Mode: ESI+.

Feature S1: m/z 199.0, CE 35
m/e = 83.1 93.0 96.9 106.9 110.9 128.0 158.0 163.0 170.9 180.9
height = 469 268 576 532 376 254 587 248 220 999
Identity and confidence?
Reads as inorganic or metal-containing ion. Confidence 0.65. RT = 7.4 min

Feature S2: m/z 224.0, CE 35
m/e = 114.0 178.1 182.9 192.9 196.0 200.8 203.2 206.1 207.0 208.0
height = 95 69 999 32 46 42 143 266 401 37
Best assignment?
Reads as inorganic or metal-containing ion. A better scan would help confirm this. Confidence 0.78. RT = 7.4 min

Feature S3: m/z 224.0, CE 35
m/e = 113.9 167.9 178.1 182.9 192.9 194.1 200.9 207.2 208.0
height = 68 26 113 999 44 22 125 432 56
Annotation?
Reads as inorganic or metal-containing ion. A better scan would help confirm this. Confidence 0.78. RT = 7.4 min

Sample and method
Listed for the study as a whole: food metagenome, blank sample
Instrument: LTQ-FT (Thermo Fisher Scientific)
This injection: food: Pork sausage Vienna; organism: food metagenome
Title: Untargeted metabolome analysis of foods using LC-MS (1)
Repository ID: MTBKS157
